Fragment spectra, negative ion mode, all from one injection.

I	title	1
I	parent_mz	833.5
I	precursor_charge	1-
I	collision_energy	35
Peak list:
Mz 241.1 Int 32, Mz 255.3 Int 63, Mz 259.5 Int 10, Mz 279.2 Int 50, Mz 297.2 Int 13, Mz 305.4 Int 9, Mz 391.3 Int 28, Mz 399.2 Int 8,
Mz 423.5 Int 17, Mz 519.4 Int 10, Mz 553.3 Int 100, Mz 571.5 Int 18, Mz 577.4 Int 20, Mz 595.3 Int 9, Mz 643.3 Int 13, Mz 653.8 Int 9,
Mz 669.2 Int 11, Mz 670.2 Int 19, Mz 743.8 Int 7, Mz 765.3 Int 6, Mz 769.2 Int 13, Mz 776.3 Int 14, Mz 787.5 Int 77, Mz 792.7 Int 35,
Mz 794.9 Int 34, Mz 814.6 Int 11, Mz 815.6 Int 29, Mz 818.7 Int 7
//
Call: Ion formula probably C43H78O13P-. The call may need more than this one scan. It comes off at 76.1 min.

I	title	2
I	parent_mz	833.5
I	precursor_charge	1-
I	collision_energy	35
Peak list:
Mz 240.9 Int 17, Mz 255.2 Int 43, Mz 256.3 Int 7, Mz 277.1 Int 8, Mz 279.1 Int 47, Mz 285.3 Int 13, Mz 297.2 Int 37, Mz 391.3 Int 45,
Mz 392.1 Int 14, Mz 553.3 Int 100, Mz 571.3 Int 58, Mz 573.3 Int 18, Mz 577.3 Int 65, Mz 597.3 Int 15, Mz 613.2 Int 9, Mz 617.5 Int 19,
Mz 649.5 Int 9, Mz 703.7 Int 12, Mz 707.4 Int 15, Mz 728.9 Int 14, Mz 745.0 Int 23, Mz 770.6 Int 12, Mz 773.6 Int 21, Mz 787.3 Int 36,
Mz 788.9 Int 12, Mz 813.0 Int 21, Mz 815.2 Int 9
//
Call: Ion formula probably C43H78O13P-. The call may need more than this one scan. It comes off at 76.9 min.

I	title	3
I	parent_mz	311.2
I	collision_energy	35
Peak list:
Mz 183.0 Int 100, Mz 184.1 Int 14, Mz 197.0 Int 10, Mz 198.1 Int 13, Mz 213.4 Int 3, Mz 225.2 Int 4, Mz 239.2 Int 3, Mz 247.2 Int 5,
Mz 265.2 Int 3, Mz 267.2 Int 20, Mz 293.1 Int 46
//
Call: Ion formula probably C17H27O3S-. The call may need more than this one scan. It comes off at 77.7 min.

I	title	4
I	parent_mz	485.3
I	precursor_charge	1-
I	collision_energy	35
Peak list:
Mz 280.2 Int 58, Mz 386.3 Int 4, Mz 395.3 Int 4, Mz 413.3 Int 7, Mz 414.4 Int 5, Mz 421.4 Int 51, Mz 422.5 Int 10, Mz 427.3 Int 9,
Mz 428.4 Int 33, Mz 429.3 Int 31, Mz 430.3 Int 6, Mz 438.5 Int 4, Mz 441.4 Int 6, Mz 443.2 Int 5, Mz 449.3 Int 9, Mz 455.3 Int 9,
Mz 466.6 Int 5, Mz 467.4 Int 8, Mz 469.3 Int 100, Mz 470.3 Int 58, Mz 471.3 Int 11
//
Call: Ion formula probably C29H42O4P-. The call may need more than this one scan. It comes off at 77.9 min.

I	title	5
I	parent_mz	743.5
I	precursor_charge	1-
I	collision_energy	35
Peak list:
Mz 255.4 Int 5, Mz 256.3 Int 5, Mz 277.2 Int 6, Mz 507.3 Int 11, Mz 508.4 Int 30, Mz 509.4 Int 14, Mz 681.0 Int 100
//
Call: Ion formula probably C40H72O10P-. This scan alone may not settle the call. It comes off at 78.0 min.

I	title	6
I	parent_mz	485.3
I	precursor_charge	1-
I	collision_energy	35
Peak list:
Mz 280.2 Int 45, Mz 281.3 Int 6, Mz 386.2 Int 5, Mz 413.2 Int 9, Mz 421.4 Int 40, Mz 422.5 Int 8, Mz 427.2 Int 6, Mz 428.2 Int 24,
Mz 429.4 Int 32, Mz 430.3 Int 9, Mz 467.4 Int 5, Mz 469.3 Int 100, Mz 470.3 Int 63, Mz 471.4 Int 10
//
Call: Ion formula probably C29H42O4P-. The call may need more than this one scan. It comes off at 78.4 min.

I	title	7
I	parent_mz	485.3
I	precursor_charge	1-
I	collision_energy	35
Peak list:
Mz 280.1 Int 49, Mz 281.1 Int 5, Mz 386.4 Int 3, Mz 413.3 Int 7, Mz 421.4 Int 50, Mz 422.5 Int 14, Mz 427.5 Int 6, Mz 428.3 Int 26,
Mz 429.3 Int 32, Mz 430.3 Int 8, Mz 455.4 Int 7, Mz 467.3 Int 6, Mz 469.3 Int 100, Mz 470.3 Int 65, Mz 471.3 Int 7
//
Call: Ion formula probably C22H44O9P-. The selected precursor is its M+2 isotope peak. It comes off at 78.9 min.

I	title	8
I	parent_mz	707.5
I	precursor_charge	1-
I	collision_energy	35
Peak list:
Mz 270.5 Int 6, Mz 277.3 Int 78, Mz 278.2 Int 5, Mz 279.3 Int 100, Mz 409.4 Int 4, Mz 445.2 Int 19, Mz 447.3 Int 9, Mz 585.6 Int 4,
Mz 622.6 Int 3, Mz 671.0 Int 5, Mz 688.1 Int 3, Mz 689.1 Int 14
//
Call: Ion formula probably C40H68O8P-. The call may need more than this one scan. It comes off at 79.7 min.

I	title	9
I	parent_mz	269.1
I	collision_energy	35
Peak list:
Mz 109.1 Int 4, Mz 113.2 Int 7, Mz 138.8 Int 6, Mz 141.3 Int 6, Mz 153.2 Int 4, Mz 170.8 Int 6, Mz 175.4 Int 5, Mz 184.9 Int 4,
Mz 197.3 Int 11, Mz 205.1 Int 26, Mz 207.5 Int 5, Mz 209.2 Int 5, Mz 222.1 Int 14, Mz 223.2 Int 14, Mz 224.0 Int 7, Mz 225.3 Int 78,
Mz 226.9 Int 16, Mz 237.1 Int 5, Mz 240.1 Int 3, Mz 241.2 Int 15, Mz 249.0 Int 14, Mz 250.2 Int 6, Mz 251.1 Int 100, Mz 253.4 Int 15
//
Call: Ion formula probably C14H22O3P-. The call may need more than this one scan. It comes off at 79.9 min.

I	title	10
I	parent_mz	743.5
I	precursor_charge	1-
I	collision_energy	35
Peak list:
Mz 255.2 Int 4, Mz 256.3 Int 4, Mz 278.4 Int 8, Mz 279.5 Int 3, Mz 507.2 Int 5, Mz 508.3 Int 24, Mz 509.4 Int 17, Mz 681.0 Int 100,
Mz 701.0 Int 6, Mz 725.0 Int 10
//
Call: Ion formula probably C40H72O10P-. Another ion of the same compound would help confirm this. It comes off at 80.1 min.

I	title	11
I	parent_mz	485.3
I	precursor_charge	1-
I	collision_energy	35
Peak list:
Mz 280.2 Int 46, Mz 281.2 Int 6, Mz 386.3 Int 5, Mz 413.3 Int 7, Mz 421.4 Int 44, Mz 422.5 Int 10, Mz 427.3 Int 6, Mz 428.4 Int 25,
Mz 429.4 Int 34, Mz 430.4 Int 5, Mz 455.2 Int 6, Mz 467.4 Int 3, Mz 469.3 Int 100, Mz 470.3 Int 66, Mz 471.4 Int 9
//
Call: Ion formula probably C22H44O9P-. The selected precursor is its M+2 isotope peak. It comes off at 80.7 min.

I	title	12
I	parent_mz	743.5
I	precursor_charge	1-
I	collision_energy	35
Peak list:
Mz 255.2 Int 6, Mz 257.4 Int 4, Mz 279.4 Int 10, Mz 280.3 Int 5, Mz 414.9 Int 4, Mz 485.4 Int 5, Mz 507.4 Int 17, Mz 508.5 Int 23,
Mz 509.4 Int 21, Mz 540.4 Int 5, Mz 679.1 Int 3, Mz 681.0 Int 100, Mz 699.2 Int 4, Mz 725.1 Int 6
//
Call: Ion formula probably C40H72O10P-. Another ion of the same compound would help confirm this. It comes off at 81.0 min.

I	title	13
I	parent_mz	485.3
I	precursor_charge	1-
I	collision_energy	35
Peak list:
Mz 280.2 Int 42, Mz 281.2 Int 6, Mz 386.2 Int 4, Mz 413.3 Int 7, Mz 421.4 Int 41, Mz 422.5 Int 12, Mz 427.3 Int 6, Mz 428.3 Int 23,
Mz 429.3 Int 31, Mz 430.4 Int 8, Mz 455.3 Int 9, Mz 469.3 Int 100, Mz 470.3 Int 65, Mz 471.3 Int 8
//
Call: Ion formula probably C29H42O4P-. The call may need more than this one scan. It comes off at 81.2 min.

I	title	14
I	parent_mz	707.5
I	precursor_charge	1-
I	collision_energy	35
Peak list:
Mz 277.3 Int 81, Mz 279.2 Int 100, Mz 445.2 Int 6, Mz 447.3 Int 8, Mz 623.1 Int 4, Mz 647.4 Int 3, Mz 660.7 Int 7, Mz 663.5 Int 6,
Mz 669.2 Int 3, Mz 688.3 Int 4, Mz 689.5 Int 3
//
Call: Ion formula probably C40H68O8P-. This scan alone may not settle the call. It comes off at 81.5 min.

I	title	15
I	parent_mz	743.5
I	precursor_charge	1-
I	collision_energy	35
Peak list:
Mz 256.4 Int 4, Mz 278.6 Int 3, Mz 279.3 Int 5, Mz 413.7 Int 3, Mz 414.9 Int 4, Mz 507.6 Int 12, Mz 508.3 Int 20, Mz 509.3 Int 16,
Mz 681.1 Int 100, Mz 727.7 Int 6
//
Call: Ion formula probably C40H72O10P-. Another ion of the same compound would help confirm this. It comes off at 81.6 min.

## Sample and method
Acquired on: LTQ-FT (Thermo Fisher Scientific)
Sample metadata: a blank or control run
Dataset: LC-MS analysis of parsley
Repository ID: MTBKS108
